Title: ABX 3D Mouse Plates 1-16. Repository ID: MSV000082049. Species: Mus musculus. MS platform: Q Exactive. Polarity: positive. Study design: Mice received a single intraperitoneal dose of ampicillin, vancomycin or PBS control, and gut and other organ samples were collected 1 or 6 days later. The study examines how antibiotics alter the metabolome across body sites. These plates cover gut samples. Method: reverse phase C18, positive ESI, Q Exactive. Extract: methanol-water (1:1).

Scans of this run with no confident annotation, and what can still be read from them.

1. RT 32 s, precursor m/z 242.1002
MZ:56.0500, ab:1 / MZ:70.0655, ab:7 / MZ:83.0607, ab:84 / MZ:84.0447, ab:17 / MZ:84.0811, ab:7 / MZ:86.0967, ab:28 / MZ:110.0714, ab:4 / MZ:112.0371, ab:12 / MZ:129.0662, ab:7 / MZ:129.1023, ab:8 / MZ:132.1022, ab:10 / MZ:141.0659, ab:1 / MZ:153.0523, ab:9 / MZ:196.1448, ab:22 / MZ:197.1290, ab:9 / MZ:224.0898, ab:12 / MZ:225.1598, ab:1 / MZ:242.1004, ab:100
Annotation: Ion formula C9H17NNaO5+; adduct and structure open.

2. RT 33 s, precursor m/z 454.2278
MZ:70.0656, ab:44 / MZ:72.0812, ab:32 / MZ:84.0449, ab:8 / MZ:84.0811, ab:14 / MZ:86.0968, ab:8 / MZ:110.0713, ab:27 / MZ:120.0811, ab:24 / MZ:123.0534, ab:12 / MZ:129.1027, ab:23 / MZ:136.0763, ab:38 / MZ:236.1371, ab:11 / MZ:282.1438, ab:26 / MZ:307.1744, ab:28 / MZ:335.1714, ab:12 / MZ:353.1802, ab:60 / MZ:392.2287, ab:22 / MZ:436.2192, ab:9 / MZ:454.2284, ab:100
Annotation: Tentative composition C18H33N5NaO7+. This ion alone may not settle the call. Confidence 0.80.
Peak formulas, by exact mass: 70.0656 C4H8N+; 72.0812 C4H10N+; 84.0449 C4H6NO+; 84.0811 C5H10N+; 86.0968 C5H12N+; 110.0713 C5H8N3+; 120.0811 C8H10N+; 123.0534 C4H8N2NaO+; 129.1027 C6H13N2O+; 136.0763 C8H10NO+; 236.1371 C10H19N3NaO2+; 282.1438 C11H21N3NaO4+; 307.1744 C13H24N4NaO3+; 335.1714 C16H23N4O4+; 353.1802 C14H26N4NaO5+; 392.2287 C17H31N5NaO4+ loss of CH2O3; 436.2192 C18H31N5NaO6+ loss of H2O; 454.2284 precursor

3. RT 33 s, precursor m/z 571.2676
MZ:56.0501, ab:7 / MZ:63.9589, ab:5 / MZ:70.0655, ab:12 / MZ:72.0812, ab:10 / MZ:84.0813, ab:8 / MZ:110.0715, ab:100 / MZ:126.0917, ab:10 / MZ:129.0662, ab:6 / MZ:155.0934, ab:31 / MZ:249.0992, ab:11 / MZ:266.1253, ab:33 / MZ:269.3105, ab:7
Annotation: Tentatively CSCCC(NC(=O)C(NC(=O)CNC(=O)C(CCC(N)=O)NC(=O)C(N)Cc1cnc[nH]1)C(C)C)C(=O)O or a related isomer (C23H38N8O7S, [M+H]+). A better scan would help confirm this. Confidence 0.64.
Peak formulas, by exact mass: 56.0501 C3H6N+; 70.0655 C4H8N+; 72.0812 C4H10N+; 84.0813 C5H10N+; 110.0715 C5H8N3+; 126.0917 C7H12NO+; 129.0662 C5H9N2O2+; 155.0934 C6H11N4O+; 249.0992 C11H13N4O3+; 266.1253 C11H16N5O3+
Chance of each structure for C23H38N8O7S [M+H]+: CSCCC(NC(=O)C(NC(=O)CNC(=O)C(CCC(N)=O)NC(=O)C(N)Cc1cnc[nH]1)C(C)C)C(=O)O (64%); none of these (36%)

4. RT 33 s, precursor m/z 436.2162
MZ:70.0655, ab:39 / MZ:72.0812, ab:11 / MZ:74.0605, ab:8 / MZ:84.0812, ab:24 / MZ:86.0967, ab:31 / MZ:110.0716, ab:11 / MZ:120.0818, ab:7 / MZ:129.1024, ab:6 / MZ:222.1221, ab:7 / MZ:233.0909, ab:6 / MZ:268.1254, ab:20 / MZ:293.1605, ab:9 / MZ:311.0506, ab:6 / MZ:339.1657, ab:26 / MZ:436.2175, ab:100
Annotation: C18H31N5NaO6+; most likely C18H31N5O6 as [M+Na]+. No structure assigned. Likely class: Polypeptides. A better scan would help confirm this. Confidence 0.90.
Peak formulas, by exact mass: 70.0655 C4H8N+; 72.0812 C4H10N+; 74.0605 C3H8NO+; 84.0812 C5H10N+; 86.0967 C5H12N+; 110.0716 C5H8N3+; 120.0818 C8H10N+; 129.1024 C6H13N2O+; 222.1221 C9H17N3NaO2+; 233.0909 C10H14N2NaO3+; 268.1254 C7H18N5O6+; 436.2175 precursor
Chance of each structure for C18H31N5O6 [M+Na]+: CC(C)CC(N)C(=O)NC(CC(N)=O)C(=O)N1CCCC1C(=O)NC(C)C(=O)O (in silico) (12%); CCC(C)C(N)C(=O)NC(CC(N)=O)C(=O)N1CCCC1C(=O)NC(C)C(=O)O (in silico) (5%); none of these (83%)

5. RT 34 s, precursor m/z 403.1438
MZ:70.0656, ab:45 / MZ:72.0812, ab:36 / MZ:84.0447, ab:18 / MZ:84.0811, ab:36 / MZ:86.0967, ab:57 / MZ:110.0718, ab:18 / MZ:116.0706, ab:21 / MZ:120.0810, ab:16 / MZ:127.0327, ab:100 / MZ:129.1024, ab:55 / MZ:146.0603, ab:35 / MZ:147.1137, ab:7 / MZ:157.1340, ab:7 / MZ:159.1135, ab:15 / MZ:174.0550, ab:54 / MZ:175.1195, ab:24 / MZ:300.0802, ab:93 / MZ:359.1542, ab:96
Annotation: Mass differences fit CO2 to 359.1542. Formula candidates: C19H23N4O4S+ 0.70. Top candidate: [M+H]+ of C19H22N4O4S. If C19H23N4O4S+: peaks explained: 359.1542 C18H23N4O2S+, 300.0802 C15H14N3O2S+, 175.1195 C6H15N4O2+, 174.0550 C10H8NO2+, 159.1135 C7H15N2O2+, 157.1340 C8H17N2O+, 147.1137 C6H15N2O2+, 146.0603 C9H8NO+, 129.1024 C6H13N2O+, 127.0327 C5H7N2S+, 120.0810 C8H10N+, 116.0706 C5H10NO2+, 110.0718 C5H8N3+, 86.0967 C5H12N+, 84.0811 C5H10N+, 84.0447 C4H6NO+, 72.0812 C4H10N+, 70.0656 C4H8N+. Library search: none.

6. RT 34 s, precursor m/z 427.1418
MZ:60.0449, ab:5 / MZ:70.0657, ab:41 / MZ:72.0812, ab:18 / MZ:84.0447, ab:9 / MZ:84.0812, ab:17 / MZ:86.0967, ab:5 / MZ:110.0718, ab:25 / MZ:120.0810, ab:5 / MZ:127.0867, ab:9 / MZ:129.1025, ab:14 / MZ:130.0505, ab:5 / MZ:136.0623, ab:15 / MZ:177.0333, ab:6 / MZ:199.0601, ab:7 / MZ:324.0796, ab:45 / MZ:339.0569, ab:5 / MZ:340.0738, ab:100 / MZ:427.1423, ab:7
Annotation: Low-mass fragments fit 136.0623 C5H6N5+, 130.0505 C5H8NO3+, 129.1025 C6H13N2O+, 127.0867 C6H11N2O+, 120.0810 C8H10N+, 110.0718 C5H8N3+, 86.0967 C5H12N+, 84.0812 C5H10N+, 84.0447 C4H6NO+, 72.0812 C4H10N+, 70.0657 C4H8N+, 60.0449 C2H6NO+. No formula scored well. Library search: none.

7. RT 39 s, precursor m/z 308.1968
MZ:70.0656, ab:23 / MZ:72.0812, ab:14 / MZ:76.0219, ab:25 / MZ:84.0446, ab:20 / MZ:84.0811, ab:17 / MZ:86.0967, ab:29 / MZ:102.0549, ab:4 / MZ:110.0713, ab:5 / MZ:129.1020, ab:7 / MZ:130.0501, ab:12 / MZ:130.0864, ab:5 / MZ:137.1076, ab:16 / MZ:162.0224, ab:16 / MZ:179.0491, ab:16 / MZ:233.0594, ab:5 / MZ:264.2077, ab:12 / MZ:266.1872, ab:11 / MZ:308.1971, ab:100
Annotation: C16H26N3O3+; most likely C16H25N3O3 as [M+H]+. No structure assigned. A better scan would help confirm this. Confidence 0.71.
Peak formulas, by exact mass: 70.0656 C4H8N+; 72.0812 C4H10N+; 84.0446 C4H6NO+; 84.0811 C5H10N+; 86.0967 C5H12N+; 102.0549 C4H8NO2+; 110.0713 C5H8N3+; 129.1020 C6H13N2O+; 130.0501 C5H8NO3+; 130.0864 C6H12NO2+; 137.1076 C8H13N2+; 264.2077 C15H26N3O+ loss of CO2; 266.1872 C14H24N3O2+ loss of C2H2O; 308.1971 precursor

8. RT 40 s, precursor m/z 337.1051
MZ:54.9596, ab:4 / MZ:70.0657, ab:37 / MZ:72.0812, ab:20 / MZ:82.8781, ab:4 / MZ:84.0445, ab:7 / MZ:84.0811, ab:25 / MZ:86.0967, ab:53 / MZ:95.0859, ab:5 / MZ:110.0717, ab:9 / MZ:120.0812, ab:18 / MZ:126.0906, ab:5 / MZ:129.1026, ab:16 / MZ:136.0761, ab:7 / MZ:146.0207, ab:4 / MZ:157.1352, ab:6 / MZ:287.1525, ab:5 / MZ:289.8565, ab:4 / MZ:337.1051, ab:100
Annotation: Low-mass fragments fit 136.0761 C8H10NO+, 129.1026 C6H13N2O+, 120.0812 C8H10N+, 110.0717 C5H8N3+, 95.0859 C7H11+, 86.0967 C5H12N+, 84.0811 C5H10N+, 84.0445 C4H6NO+, 72.0812 C4H10N+, 70.0657 C4H8N+. Formula candidates: C16H13N6O3+ 0.43. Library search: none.

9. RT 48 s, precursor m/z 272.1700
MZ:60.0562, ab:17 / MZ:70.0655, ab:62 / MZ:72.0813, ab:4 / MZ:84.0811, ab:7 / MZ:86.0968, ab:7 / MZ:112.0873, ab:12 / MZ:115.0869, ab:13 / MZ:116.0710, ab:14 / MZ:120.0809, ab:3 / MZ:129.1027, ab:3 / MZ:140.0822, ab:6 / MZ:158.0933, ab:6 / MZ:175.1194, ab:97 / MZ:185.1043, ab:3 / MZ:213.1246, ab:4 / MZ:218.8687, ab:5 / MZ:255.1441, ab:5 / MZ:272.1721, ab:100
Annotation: Low-mass fragments fit 116.0710 C5H10NO2+, 115.0869 C5H11N2O+, 86.0968 C5H12N+, 84.0811 C5H10N+, 70.0655 C4H8N+. No formula scored well. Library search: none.

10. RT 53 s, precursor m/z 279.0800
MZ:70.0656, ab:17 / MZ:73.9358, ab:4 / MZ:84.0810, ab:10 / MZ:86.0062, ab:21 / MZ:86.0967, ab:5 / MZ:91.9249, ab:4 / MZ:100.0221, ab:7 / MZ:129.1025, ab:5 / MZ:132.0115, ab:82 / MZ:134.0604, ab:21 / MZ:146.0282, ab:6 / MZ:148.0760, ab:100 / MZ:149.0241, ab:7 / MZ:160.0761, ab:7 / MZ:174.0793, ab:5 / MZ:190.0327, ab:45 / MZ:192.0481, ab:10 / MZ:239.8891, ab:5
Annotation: [M+H]+ of C13H14N2O3S; best candidate, uncertain: O=C(O)C1CSC(Cc2c[nH]c3ccc(O)cc23)N1. Likely class: Carboxylic acids and derivatives. Confidence 0.70.
Peak formulas, by exact mass: 70.0656 C4H8N+; 84.0810 C5H10N+; 86.0062 C3H4NS+; 100.0221 C4H6NS+; 132.0115 C4H6NO2S+; 134.0604 C8H8NO+; 146.0282 C5H8NO2S+; 148.0760 C9H10NO+; 149.0241 C8H5O3+; 160.0761 C10H10NO+; 190.0327 C10H8NOS+ loss of C3H7NO2; 192.0481 C10H10NOS+ loss of C3H5NO2
Chance of each structure for C13H14N2O3S [M+H]+: O=C(O)C1CSC(Cc2c[nH]c3ccc(O)cc23)N1 (70%); none of these (30%)

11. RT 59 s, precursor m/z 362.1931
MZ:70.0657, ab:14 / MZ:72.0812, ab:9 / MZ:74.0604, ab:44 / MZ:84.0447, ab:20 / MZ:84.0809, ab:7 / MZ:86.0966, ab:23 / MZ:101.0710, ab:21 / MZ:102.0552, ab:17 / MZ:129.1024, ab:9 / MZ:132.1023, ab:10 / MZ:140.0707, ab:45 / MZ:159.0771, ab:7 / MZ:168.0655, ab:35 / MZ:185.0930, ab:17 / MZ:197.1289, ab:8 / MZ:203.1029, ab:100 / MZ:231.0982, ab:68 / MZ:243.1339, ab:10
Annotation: Tentatively Thr-Glu-Ile, CCC(C)C(NC(=O)C(CCC(=O)O)NC(=O)C(N)C(C)O)C(=O)O or a related isomer (C15H27N3O7, [M+H]+). Likely class: Polypeptides. Confidence 0.51.
Peak formulas, by exact mass: 70.0657 C4H8N+; 72.0812 C4H10N+; 74.0604 C3H8NO+; 84.0447 C4H6NO+; 84.0809 C5H10N+; 86.0966 C5H12N+; 101.0710 C4H9N2O+; 102.0552 C4H8NO2+; 129.1024 C6H13N2O+; 132.1023 C6H14NO2+; 140.0707 C7H10NO2+; 159.0771 C6H11N2O3+; 168.0655 C8H10NO3+; 185.0930 C8H13N2O3+; 197.1289 C10H17N2O2+; 203.1029 C8H15N2O4+; 231.0982 C9H15N2O5+; 243.1339 C11H19N2O4+
Chance of each structure for C15H27N3O7 [M+H]+: Thr-Glu-Leu, CC(C)CC(NC(=O)C(CCC(=O)O)NC(=O)C(N)C(C)O)C(=O)O (25%); Thr-Glu-Ile, CCC(C)C(NC(=O)C(CCC(=O)O)NC(=O)C(N)C(C)O)C(=O)O (9%); none of these (66%)

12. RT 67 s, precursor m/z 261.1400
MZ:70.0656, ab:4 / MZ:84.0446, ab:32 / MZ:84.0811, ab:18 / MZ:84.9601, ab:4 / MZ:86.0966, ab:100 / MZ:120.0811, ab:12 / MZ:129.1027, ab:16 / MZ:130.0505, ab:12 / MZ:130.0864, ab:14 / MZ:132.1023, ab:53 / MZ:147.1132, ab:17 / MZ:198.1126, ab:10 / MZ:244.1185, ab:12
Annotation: Low-mass fragments fit 147.1132 C6H15N2O2+, 132.1023 C6H14NO2+, 130.0864 C6H12NO2+, 129.1027 C6H13N2O+, 86.0966 C5H12N+, 84.0811 C5H10N+, 84.0446 C4H6NO+. No formula scored well. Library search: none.

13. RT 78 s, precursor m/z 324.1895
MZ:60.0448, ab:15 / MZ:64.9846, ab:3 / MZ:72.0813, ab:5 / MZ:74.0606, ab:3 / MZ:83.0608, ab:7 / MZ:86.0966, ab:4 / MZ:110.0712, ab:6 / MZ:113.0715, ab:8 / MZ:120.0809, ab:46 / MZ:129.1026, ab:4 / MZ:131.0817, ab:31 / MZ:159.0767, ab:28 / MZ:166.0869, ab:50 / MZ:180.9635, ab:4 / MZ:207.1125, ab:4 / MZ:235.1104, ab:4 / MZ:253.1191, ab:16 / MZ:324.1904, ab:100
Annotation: C14H27N3NaO4+; most likely C14H27N3O4 as [M+Na]+. No structure assigned. A better scan would help confirm this. Confidence 0.73.
Peak formulas, by exact mass: 60.0448 C2H6NO+; 72.0813 C4H10N+; 74.0606 C3H8NO+; 83.0608 C4H7N2+; 86.0966 C5H12N+; 110.0712 C5H8N3+; 113.0715 C5H9N2O+; 120.0809 C8H10N+; 129.1026 C6H13N2O+; 131.0817 C5H11N2O2+; 159.0767 C6H11N2O3+; 166.0869 C9H12NO2+; 207.1125 C11H15N2O2+; 324.1904 precursor

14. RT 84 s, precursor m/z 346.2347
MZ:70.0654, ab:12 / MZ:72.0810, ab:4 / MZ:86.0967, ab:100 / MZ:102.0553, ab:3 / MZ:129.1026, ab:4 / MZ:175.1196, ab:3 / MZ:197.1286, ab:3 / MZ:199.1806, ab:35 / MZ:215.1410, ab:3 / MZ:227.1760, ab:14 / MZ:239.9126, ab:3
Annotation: Tentatively Leu-Leu-Thr, CC(C)CC(N)C(=O)NC(CC(C)C)C(=O)NC(C(=O)O)C(C)O or a related isomer (C16H31N3O5, [M+H]+). Likely class: Polypeptides. Confidence 0.50.
Peak formulas, by exact mass: 70.0654 C4H8N+; 72.0810 C4H10N+; 86.0967 C5H12N+; 129.1026 C6H13N2O+; 199.1806 C11H23N2O+; 227.1760 C12H23N2O2+

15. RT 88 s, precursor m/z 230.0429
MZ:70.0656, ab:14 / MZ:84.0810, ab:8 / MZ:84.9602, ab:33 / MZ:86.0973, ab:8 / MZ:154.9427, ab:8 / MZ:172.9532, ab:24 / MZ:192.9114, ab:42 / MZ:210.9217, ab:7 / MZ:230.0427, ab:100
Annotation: Reads as inorganic or metal-containing ion. A better scan would help confirm this. Confidence 0.78.

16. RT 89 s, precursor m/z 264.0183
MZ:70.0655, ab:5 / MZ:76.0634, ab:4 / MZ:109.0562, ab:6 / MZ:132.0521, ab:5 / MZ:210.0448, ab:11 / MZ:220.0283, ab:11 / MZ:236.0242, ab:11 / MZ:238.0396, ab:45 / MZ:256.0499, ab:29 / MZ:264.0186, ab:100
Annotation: Reads as metal adduct ion. Confidence 0.68.

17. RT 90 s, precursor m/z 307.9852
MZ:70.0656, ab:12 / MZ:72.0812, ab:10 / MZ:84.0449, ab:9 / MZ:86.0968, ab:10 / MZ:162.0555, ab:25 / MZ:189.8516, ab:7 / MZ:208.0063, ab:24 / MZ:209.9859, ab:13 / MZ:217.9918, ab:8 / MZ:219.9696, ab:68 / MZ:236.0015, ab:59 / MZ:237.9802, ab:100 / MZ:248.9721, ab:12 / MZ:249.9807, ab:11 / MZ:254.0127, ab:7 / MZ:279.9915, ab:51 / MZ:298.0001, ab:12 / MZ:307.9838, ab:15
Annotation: Reads as iron adduct ion (FeC11H10NO6+). Confidence 0.86.

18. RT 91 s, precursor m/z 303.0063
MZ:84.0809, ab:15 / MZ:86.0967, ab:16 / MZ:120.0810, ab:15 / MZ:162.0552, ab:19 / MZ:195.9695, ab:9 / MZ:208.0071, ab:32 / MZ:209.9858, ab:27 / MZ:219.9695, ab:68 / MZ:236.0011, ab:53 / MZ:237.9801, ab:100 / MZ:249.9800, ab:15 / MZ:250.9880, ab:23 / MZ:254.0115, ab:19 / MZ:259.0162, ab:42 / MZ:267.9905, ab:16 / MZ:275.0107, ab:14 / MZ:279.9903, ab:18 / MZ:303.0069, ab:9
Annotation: Reads as iron adduct ion (FeC12H11N2O4+). Confidence 0.75.

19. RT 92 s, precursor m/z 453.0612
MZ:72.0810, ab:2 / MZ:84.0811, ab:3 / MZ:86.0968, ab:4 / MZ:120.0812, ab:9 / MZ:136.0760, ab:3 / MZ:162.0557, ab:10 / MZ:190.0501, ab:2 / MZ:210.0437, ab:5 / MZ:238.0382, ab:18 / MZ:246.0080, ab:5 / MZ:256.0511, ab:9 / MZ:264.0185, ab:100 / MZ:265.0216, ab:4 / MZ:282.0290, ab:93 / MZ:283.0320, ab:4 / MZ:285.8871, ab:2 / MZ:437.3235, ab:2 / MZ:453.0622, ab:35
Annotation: Low-mass fragments fit 120.0812 C8H10N+. Formula candidates: C18H17N2O10S+ 0.32. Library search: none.

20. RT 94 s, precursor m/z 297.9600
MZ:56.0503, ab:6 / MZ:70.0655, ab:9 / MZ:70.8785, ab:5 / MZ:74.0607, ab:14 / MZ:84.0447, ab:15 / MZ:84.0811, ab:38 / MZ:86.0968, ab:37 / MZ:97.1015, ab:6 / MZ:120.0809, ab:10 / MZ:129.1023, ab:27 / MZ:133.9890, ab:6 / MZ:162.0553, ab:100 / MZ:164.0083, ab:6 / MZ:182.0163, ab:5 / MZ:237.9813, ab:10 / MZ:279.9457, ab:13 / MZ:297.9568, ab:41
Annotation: Low-mass fragments fit 97.1015 C7H13+, 86.0968 C5H12N+, 84.0811 C5H10N+, 84.0447 C4H6NO+, 74.0607 C3H8NO+, 70.0655 C4H8N+. No formula scored well. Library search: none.

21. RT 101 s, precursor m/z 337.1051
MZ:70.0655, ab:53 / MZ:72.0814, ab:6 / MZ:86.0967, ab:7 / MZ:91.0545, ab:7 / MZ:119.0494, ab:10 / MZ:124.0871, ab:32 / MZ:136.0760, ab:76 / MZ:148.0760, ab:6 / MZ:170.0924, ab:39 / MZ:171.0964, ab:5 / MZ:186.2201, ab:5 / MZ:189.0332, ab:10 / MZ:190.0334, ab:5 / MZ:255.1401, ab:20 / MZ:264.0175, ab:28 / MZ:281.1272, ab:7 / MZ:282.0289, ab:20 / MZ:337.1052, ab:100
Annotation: Low-mass fragments fit 170.0924 C7H12N3O2+, 136.0760 C8H10NO+, 124.0871 C6H10N3+, 91.0545 C7H7+, 86.0967 C5H12N+, 72.0814 C4H10N+, 70.0655 C4H8N+. No formula scored well. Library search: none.

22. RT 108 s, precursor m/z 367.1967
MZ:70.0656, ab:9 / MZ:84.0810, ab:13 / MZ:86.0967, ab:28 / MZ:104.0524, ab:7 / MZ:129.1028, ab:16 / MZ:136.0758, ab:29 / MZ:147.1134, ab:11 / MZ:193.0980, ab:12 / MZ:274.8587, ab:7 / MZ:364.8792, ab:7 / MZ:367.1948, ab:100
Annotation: Low-mass fragments fit 147.1134 C6H15N2O2+, 136.0758 C8H10NO+, 129.1028 C6H13N2O+, 86.0967 C5H12N+, 84.0810 C5H10N+, 70.0656 C4H8N+. No formula scored well. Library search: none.

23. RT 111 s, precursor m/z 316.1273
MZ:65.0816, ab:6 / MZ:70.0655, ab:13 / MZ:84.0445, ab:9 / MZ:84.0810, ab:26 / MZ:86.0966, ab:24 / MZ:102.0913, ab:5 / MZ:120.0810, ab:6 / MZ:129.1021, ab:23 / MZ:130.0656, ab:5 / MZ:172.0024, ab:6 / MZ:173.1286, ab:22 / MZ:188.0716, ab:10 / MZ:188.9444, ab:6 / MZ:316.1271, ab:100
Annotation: Low-mass fragments fit 130.0656 C9H8N+, 120.0810 C8H10N+, 102.0913 C5H12NO+, 86.0966 C5H12N+, 84.0810 C5H10N+, 84.0445 C4H6NO+, 70.0655 C4H8N+. No formula scored well. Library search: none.

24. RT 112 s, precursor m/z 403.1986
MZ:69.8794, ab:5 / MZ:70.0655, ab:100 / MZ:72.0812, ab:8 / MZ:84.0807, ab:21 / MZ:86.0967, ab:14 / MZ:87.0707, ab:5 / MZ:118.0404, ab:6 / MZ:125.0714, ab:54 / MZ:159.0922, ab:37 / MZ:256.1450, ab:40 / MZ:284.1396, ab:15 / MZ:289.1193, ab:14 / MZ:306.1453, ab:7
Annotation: Tentatively CC(O)C(NC(=O)C(Cc1c[nH]c2ccccc12)NC(=O)C1CCCN1)C(=O)O or a related isomer (C20H26N4O5, [M+H]+). Likely class: Carboxylic acids and derivatives. Confidence 0.65.
Peak formulas, by exact mass: 70.0655 C4H8N+; 72.0812 C4H10N+; 84.0807 C5H10N+; 86.0967 C5H12N+; 118.0404 C6H4N3+; 125.0714 C6H9N2O+; 159.0922 C10H11N2+; 256.1450 C15H18N3O+; 284.1396 C16H18N3O2+; 289.1193 C15H17N2O4+; 306.1453 C15H20N3O4+ loss of C5H7NO
Chance of each structure for C20H26N4O5 [M+H]+: CC(O)C(NC(=O)C(Cc1c[nH]c2ccccc12)NC(=O)C1CCCN1)C(=O)O (65%); none of these (35%)

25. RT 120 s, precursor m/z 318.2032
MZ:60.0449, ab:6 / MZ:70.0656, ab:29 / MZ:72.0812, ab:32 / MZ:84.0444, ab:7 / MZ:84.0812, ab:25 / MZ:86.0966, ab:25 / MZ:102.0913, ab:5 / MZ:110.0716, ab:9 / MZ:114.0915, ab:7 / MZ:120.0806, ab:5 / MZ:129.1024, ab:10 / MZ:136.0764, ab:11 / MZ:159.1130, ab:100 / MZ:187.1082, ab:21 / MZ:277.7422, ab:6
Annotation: Tentatively Ser-Val-Leu, CC(C)CC(NC(=O)C(NC(=O)C(N)CO)C(C)C)C(=O)O or a related isomer (C14H27N3O5, [M+H]+). Likely class: Carboxylic acids and derivatives. Confidence 0.51.
Peak formulas, by exact mass: 60.0449 C2H6NO+; 70.0656 C4H8N+; 72.0812 C4H10N+; 84.0444 C4H6NO+; 84.0812 C5H10N+; 86.0966 C5H12N+; 102.0913 C5H12NO+; 110.0716 C5H8N3+; 114.0915 C6H12NO+; 120.0806 C8H10N+; 129.1024 C6H13N2O+; 136.0764 C8H10NO+; 159.1130 C7H15N2O2+; 187.1082 C8H15N2O3+
Chance of each structure for C14H27N3O5 [M+H]+: Ser-Val-Ile, CCC(C)C(NC(=O)C(NC(=O)C(N)CO)C(C)C)C(=O)O (20%); Ser-Val-Leu, CC(C)CC(NC(=O)C(NC(=O)C(N)CO)C(C)C)C(=O)O (15%); Ser-Leu-Val, CC(C)CC(NC(=O)C(N)CO)C(=O)NC(C(=O)O)C(C)C (7%); none of these (58%)
